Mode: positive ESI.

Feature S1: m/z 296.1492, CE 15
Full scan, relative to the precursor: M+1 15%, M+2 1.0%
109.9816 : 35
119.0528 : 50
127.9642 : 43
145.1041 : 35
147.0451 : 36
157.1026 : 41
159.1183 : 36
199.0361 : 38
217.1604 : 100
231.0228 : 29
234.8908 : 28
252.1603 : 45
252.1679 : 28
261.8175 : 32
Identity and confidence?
Mass differences fit CO2 to 252.1603. tR 3.0 min.

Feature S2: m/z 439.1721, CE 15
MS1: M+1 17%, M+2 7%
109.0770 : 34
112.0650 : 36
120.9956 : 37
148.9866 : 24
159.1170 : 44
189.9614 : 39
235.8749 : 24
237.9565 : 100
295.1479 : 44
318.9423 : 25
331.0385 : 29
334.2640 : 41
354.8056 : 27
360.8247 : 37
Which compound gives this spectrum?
Low-mass fragments fit 159.1170 C12H15+, 109.0770 C6H9N2+. tR 7.9 min.

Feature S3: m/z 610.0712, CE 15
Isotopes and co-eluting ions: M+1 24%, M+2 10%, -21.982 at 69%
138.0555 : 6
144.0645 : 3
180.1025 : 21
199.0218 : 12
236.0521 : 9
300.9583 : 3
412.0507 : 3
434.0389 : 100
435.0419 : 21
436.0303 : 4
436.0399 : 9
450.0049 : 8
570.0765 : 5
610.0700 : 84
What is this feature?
[M+Na]+ of C23H20F3N3O10S; a weak lead is celecoxib glucuronide, NS(=O)(=O)c1ccc(-n2nc(C(F)(F)F)cc2-c2ccc(C(=O)OC3OC(C(=O)O)C(O)C(O)C3O)cc2)cc1 or something close to it. tR 6.7 min.
Structure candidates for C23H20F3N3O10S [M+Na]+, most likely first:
  celecoxib glucuronide, NS(=O)(=O)c1ccc(-n2nc(C(F)(F)F)cc2-c2ccc(C(=O)OC3OC(C(=O)O)C(O)C(O)C3O)cc2)cc1 68%
  none of these 32%

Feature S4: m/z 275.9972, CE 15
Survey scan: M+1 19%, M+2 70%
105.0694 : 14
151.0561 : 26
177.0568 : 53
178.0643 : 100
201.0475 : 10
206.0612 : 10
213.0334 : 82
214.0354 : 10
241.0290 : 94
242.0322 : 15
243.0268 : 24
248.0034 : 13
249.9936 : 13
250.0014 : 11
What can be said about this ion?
Tentative composition C14H8Cl2NO+. tR 6.4 min.
Assigned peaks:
  m/z 178.0643 C13H8N+
  m/z 206.0612 C14H8NO+
  m/z 248.0034 C13H8Cl2N+
Structure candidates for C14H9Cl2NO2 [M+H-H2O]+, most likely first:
  5-chloro-3-(2-chlorophenyl)-3-hydroxy-1H-indol-2-one, O=C1Nc2ccc(Cl)cc2C1(O)c1ccccc1Cl 18%
  O=C1Nc2cc(Cl)ccc2C1(O)c1ccccc1Cl (in silico) 3%
  none of these 79%

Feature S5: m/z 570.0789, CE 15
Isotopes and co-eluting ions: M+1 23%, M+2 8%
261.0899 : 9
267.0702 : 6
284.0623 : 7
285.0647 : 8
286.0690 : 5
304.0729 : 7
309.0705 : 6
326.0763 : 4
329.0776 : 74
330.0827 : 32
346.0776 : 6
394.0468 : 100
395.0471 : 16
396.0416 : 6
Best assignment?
Tentative composition C23H19F3N3O9S+. Another ion of the same compound would help confirm this. tR 6.7 min.
Assigned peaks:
  m/z 394.0468 C17H11F3N3O3S+

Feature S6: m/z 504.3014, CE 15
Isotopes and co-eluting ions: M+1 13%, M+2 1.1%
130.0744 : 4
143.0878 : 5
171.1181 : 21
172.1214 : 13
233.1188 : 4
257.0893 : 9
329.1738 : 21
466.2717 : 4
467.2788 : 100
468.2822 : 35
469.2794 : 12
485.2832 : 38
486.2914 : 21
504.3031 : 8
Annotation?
Mass differences fit H2O to 486.2914. Low-mass fragments fit 171.1181 C13H15+. tR 6.7 min.

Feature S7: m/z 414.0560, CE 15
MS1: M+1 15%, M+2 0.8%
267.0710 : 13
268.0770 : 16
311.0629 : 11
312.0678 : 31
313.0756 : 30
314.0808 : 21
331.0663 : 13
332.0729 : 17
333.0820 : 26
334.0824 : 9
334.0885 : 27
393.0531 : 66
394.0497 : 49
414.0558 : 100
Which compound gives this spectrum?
Mass differences fit HF to 394.0497, HPO3 to 334.0885. tR 7.2 min.

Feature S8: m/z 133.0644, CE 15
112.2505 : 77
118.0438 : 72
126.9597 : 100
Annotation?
Tentative composition C9H9O+. May be an in-source fragment. Much of the strong signal is not assigned to this ion. The spectrum may be mixed. tR 7.9 min.

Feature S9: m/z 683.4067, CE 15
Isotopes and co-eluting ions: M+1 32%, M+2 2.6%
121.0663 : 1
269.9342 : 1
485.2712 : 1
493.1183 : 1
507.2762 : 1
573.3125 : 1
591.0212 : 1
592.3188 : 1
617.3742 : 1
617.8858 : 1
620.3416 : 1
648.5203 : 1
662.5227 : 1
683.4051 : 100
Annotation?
Reads as multiply charged ion. Another ion of the same compound would help confirm this. tR 8.8 min.

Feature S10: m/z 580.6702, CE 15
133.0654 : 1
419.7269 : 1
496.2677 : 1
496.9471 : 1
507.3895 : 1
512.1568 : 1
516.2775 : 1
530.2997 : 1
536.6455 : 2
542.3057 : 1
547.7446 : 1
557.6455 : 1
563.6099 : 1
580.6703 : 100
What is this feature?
Unknown. The spectrum may be mixed. tR 8.7 min.

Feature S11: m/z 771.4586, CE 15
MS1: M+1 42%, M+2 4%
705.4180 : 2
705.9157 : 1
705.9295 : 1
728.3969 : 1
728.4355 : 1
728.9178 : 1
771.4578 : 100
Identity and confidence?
Reads as multiply charged ion. Another ion of the same compound would help confirm this. tR 8.8 min.

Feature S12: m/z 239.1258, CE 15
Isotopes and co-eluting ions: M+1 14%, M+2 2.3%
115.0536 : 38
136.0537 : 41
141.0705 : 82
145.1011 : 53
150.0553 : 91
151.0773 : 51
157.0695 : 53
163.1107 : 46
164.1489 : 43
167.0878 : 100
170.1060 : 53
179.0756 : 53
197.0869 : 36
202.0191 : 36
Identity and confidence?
Low-mass fragments fit 145.1011 C11H13+. tR 2.9 min.

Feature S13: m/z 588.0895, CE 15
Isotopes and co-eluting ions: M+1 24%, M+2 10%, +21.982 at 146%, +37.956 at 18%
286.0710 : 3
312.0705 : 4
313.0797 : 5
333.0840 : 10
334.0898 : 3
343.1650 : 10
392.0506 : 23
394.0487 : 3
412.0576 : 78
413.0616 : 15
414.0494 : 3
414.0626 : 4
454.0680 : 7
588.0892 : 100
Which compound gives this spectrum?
[M+H]+ of C23H20F3N3O10S; probably celecoxib glucuronide, NS(=O)(=O)c1ccc(-n2nc(C(F)(F)F)cc2-c2ccc(C(=O)OC3OC(C(=O)O)C(O)C(O)C3O)cc2)cc1 or a near isomer. tR 6.7 min.
Assigned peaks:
  m/z 343.1650 C20H21F2N2O+
  m/z 412.0576 C17H13F3N3O4S+
  m/z 588.0892 precursor
Structure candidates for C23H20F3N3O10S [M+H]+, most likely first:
  celecoxib glucuronide, NS(=O)(=O)c1ccc(-n2nc(C(F)(F)F)cc2-c2ccc(C(=O)OC3OC(C(=O)O)C(O)C(O)C3O)cc2)cc1 72%
  none of these 28%

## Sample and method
Acquired on: Waters SYNAPT G2-S
